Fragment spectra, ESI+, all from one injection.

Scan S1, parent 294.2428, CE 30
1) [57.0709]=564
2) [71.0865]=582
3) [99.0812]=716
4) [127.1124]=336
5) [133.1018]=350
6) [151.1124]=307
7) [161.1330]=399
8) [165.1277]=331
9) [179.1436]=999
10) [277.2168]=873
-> Tentatively the lipid FA 18:3;O amide (C18H31NO2, [M+H]+). Confidence 0.50.

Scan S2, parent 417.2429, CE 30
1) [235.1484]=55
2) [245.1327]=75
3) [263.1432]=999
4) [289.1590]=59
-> Ion formula probably C28H33O3+.

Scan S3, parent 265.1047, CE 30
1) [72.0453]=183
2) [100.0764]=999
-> Main product ions: 100.0764 C5H10NO+, 72.0453 C3H6NO+. [M+H]+ of C10H20N2O2S2; best candidate, uncertain: S-(diethylcarbamoylsulfanyl) N,N-diethylcarbamothioate, CCN(CC)C(=O)SSC(=O)N(CC)CC. Confidence 0.53.
Structure candidates for C10H20N2O2S2 [M+H]+, most likely first: 0.53 S-(diethylcarbamoylsulfanyl) N,N-diethylcarbamothioate, CCN(CC)C(=O)SSC(=O)N(CC)CC; 0.47 something else

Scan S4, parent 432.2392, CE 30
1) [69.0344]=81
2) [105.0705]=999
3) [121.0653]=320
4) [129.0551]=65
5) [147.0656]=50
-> Ion formula probably C24H34NO6+. Confidence 0.85.

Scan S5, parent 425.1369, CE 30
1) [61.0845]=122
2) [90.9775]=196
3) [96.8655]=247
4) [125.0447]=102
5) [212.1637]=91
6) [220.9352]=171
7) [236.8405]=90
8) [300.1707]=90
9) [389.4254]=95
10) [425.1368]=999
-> Composition C22H26KO6+; not identified further. Another ion of the same compound would help confirm this.

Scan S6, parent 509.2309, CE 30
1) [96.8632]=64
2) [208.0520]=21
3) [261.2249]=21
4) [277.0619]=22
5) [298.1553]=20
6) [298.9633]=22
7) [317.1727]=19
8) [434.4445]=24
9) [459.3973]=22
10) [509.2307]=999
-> Composition C28H38KO6+; not identified further. Another ion of the same compound would help confirm this.

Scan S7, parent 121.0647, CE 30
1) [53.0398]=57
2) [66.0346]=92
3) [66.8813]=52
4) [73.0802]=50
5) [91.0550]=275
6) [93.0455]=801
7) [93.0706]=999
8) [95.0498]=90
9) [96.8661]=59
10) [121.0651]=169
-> Ion formula probably C8H9O+. The call may need more than this one scan. Confidence 0.71.

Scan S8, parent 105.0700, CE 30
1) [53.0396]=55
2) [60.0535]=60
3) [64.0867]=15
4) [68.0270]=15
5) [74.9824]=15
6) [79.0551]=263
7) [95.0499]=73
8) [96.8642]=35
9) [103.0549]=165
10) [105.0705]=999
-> Ion formula probably C8H9+. Possibly formed in the source.

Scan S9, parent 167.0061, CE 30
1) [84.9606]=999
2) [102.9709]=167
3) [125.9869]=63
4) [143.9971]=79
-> Reads as inorganic or metal-containing ion. Confidence 0.80.

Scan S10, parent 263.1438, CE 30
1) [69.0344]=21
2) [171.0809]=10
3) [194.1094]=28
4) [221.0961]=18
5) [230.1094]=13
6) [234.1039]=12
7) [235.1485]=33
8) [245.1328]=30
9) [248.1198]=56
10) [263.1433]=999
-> Composition C19H19O+; not identified further. Confidence 0.96.
Structure candidates for C19H18O [M+H]+, most likely first: 0.24 1-(9,9-dimethylfluoren-2-yl)-2-methylprop-2-en-1-one, C=C(C)C(=O)c1ccc2c(c1)C(C)(C)c1ccccc1-2; 0.76 something else

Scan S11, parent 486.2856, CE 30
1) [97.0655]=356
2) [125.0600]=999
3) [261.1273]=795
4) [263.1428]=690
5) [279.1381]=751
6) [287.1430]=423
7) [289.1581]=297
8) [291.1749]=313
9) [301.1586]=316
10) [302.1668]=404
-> Fragment formulas: 291.1749 C21H23O+, 125.0600 C7H9O2+, 97.0655 C6H9O+. Ion formula probably C28H40NO6+.

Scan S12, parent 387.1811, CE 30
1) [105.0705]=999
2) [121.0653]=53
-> Assigned ions: 121.0653 C8H9O+, 105.0705 C8H9+. [M+H]+ of C22H26O6; best candidate, uncertain: Cc1ccc(C2OC3COC(c4ccc(C)cc4)OC3C(C(O)CO)O2)cc1. Confidence 0.66.
Structure candidates for C22H26O6 [M+H]+, most likely first: 0.66 Cc1ccc(C2OC3COC(c4ccc(C)cc4)OC3C(C(O)CO)O2)cc1; 0.03 Cc1ccccc1C1OC2COC(c3ccccc3C)OC2C(C(O)CO)O1; 0.31 something else

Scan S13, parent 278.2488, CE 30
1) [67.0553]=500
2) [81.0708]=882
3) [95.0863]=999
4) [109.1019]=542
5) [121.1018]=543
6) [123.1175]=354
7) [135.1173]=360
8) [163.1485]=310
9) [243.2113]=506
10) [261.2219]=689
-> Probably FA 18:3 amide, C18H31NO, as [M+H]+. Confidence 0.75.

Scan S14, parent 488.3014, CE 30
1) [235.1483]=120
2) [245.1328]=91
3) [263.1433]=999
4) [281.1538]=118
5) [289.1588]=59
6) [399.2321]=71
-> Likely formula C28H38O6 ([M+NH4]+, ion C28H42NO6+).

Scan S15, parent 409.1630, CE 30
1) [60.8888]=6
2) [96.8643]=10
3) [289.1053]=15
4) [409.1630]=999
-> Ion formula probably C22H26NaO6+. Confidence 0.90.
Structure candidates for C22H26O6 [M+Na]+, most likely first: 0.14 Cc1ccc(C2OC3COC(c4ccc(C)cc4)OC3C(C(O)CO)O2)cc1; 0.86 something else
